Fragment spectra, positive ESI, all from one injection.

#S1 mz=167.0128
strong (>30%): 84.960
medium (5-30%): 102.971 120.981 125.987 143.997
Probably not a sample metabolite as such: calcium adduct ion, CaC5H7N2O2+. RT 217 s.

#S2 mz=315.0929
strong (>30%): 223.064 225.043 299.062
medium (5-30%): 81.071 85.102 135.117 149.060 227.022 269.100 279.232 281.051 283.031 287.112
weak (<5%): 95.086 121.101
Likely siloxane background ion. RT 351 s.

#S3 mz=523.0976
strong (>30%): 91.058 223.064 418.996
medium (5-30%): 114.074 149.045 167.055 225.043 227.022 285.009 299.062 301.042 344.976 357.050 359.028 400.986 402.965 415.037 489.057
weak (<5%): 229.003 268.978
Likely siloxane background ion. RT 379 s.

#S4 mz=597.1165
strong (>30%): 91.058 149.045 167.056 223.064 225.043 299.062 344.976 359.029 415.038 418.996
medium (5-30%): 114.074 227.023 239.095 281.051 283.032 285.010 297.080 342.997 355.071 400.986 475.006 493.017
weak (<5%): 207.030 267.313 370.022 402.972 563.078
Likely siloxane background ion. RT 414 s.

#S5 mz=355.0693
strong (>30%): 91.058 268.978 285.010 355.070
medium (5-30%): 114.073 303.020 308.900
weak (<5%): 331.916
Likely siloxane background ion. RT 466 s.

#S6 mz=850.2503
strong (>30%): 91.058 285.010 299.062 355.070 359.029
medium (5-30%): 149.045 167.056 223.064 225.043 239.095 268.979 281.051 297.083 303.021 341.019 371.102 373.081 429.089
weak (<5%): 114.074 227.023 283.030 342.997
Likely siloxane background ion. RT 561 s.

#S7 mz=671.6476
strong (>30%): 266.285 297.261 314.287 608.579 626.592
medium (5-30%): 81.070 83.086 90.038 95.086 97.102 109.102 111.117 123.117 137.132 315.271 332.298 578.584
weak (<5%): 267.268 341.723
Neutral losses: C2H7N to 626.592. Formula: undetermined. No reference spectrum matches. RT 562 s.

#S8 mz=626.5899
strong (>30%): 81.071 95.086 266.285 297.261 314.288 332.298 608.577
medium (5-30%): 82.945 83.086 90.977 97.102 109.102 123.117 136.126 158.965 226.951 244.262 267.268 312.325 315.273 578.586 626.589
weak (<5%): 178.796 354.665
C39H80NO2S+; most likely C39H79NO2S as [M+H]+. No structure assigned. RT 563 s.
Peak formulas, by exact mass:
- 81.071 C6H9+
- 83.086 C6H11+
- 95.086 C7H11+
- 97.102 C7H13+
- 109.102 C8H13+
- 123.117 C9H15+
- 266.285 C18H36N+
- 267.268 C18H35O+
- 297.261 C19H37S+
- 314.288 C19H40NS+
- 315.273 C19H39OS+
- 626.589 C39H80NO2S+ precursor

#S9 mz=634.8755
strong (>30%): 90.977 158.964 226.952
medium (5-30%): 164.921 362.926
Likely inorganic or metal-containing ion. RT 570 s.

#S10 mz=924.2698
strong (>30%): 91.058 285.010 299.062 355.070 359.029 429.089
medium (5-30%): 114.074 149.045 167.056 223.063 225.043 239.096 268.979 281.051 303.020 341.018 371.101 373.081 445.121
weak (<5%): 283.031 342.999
Likely siloxane background ion. RT 595 s.

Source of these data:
Acquired on: Q Exactive
Study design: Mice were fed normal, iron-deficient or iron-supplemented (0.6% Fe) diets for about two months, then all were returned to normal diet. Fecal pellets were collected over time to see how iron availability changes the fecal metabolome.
Run details: run type: blank; method: C18 reverse phase, ESI positive, Q Exactive, microflow
Project: 09182020 Mouse diet study microflow
